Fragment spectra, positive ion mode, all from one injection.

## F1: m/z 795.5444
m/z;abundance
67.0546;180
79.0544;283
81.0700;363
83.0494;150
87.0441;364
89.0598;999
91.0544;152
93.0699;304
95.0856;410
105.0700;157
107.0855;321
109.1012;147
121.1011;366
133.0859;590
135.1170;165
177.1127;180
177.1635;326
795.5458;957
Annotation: Likely CC(O)COC(C)COC(C)COC(C)COC(C)COC(C)COC(C)COC(C)COC(C)COC(C)COC(C)COC(C)COC(C)CO (C39H80O14, [M+Na]+). Likely class: Organooxygen compounds. This ion alone may not settle the call. Retention 360 s.

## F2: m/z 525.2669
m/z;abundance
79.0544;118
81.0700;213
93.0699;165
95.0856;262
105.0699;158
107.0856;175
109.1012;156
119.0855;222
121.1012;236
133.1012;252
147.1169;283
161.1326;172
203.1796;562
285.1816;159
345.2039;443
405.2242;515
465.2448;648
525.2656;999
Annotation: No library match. Tentative formulas, best first: C22H41N2O12+ (100% of fragment height). Mass differences fit C2H4O2 to 465.2448, C6H12O6 to 345.2039. Small ions: 147.1169 C11H15+, 121.1012 C9H13+, 95.0856 C7H11+. Retention 362 s.

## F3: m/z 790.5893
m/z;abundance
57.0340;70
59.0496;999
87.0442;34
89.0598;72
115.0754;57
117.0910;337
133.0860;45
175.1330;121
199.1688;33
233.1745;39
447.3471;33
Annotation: Fragment formulas: 175.1330 C9H19O3+, 117.0910 C6H13O2+, 115.0754 C6H11O2+, 89.0598 C4H9O2+, 59.0496 C3H7O+, 57.0340 C3H5O+. Likely CC(O)COC(C)COC(C)COC(C)COC(C)COC(C)COC(C)COC(C)COC(C)COC(C)COC(C)COC(C)COC(C)CO (C39H80O14, [M+NH4]+). Likely class: Organooxygen compounds. Retention 360 s.
Ranked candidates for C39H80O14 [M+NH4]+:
CC(O)COC(C)COC(C)COC(C)COC(C)COC(C)COC(C)COC(C)COC(C)COC(C)COC(C)COC(C)COC(C)CO: 0.77
not listed: 0.23

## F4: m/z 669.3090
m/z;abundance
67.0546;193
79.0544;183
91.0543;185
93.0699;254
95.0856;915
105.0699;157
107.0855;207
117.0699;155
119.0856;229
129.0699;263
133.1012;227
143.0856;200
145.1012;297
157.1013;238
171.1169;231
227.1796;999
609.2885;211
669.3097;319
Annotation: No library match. Tentative formulas, best first: C33H49O14+ (100% of fragment height). Top candidate: [M+H]+ of C33H48O14. If C33H49O14+: fragments: 227.1796 C17H23+, 157.1013 C12H13+, 145.1012 C11H13+, 129.0699 C10H9+, 95.0856 C7H11+, 93.0699 C7H9+. Mass differences fit C2H4O2 to 609.2885. Retention 361 s.

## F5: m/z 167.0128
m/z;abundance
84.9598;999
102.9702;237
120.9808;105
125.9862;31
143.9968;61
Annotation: Likely inorganic or metal-containing ion. Retention 361 s.

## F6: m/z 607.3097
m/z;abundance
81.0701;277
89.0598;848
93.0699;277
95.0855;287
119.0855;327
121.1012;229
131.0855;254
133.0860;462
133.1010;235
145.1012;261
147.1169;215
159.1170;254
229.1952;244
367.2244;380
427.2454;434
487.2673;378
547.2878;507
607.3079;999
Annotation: Ion formula probably C30H48NaO11+. This ion alone may not settle the call. Retention 363 s.

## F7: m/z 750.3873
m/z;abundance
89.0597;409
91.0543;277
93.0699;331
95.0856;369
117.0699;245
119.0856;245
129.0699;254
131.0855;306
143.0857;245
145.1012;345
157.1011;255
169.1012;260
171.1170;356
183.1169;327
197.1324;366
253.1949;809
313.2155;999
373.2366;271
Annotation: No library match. Tentative formulas, best first: C35H60NO16+ (100% of fragment height). Small ions: 171.1170 C13H15+, 95.0856 C7H11+, 89.0597 C4H9O2+. Retention 364 s.

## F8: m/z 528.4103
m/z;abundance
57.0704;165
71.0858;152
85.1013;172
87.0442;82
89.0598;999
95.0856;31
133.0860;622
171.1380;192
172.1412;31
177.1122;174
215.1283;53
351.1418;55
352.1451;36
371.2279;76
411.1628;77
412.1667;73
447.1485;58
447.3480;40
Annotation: Peaks explained: 171.1380 C10H19O2+, 89.0598 C4H9O2+. [M+NH4]+ of C26H54O9; a weak lead is CCCCCCCCCCOCCOCCOCCOCCOCCOCCOCCOCCO or something close to it. Likely class: Organooxygen compounds. Retention 363 s.
Ranked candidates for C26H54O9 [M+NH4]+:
CCCCCCCCCCOCCOCCOCCOCCOCCOCCOCCOCCO: 0.68
not listed: 0.32

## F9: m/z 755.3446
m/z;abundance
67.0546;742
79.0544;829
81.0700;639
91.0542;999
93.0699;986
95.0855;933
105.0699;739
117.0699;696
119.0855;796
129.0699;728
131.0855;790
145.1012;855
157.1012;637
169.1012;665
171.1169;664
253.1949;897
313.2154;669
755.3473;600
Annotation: Ion formula probably C35H56NaO16+. This spectrum alone may not be enough to confirm it. Retention 363 s.

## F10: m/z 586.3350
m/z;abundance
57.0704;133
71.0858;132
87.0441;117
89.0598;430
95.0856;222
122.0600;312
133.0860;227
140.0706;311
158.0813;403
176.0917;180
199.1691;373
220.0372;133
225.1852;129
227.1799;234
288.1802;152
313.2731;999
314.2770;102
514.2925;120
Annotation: Ion formula probably C26H53NO11P+. This scan alone may not settle the call. Retention 364 s.

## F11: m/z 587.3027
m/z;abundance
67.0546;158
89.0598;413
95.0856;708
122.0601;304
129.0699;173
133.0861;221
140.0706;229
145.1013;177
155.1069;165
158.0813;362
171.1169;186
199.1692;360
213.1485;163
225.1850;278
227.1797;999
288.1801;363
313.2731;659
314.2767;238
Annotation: Fragment formulas: 227.1797 C17H23+, 95.0856 C7H11+. Ion formula probably C29H47O12+. Retention 363 s.

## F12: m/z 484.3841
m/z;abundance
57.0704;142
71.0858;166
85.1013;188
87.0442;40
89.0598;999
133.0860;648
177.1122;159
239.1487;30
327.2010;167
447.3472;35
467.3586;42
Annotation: [M+NH4]+ of C24H50O8; a weak lead is CCCCCCCCCCOCCOCCOCCOCCOCCOCCOCCO or something close to it. Likely class: Organooxygen compounds. Retention 362 s.
Ranked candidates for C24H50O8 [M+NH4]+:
CCCCCCCCCCOCCOCCOCCOCCOCCOCCOCCO: 0.67
not listed: 0.33

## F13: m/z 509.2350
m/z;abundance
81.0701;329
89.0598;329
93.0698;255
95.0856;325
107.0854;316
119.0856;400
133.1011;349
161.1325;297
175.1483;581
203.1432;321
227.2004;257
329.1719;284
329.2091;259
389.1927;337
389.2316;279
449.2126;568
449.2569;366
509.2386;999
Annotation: Ion C24H38NaO10+, likely [M+Na]+ of C24H38O10; structure open. This scan alone may not settle the call. Retention 362 s.

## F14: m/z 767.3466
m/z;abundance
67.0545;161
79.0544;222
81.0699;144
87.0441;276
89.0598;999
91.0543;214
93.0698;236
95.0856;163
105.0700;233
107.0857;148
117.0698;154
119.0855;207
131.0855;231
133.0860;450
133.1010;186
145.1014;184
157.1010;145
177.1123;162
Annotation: Ion C36H56NaO16+, likely [M+Na]+ of C36H56O16; structure open. This ion alone may not settle the call. Retention 362 s.

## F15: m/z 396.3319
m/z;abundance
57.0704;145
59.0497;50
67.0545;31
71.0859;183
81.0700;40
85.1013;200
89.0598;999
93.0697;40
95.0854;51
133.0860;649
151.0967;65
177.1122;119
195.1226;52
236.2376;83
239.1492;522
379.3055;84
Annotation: Main product ions: 239.1492 C10H23O6+, 89.0598 C4H9O2+, 85.1013 C6H13+. [M+NH4]+ of C20H42O6; a weak lead is 2-[2-[2-[2-(2-decoxyethoxy)ethoxy]ethoxy]ethoxy]ethanol, CCCCCCCCCCOCCOCCOCCOCCOCCO or something close to it. Likely class: Organooxygen compounds. Retention 364 s.
Ranked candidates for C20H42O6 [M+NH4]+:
2-[2-[2-[2-(2-decoxyethoxy)ethoxy]ethoxy]ethoxy]ethanol, CCCCCCCCCCOCCOCCOCCOCCOCCO: 0.51
CCCCC(C)CCCCOCCOCCOCCOCCOCCO: 0.06
CCCCCCC(C)CCOCCOCCOCCOCCOCCO: 0.05
CC(C)CCCCCCCOCCOCCOCCOCCOCCO: 0.04
CCCCCC(C)CCCOCCOCCOCCOCCOCCO: 0.04
not listed: 0.30

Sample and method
Organism: Homo sapiens
MS platform: Q Exactive
Study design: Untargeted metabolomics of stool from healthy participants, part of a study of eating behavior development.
Material: stool
Clinical group: healthy
Method: C18 RP-UHPLC, Q Exactive, positive mode
Extract: ethanol-water (9:1)
Title: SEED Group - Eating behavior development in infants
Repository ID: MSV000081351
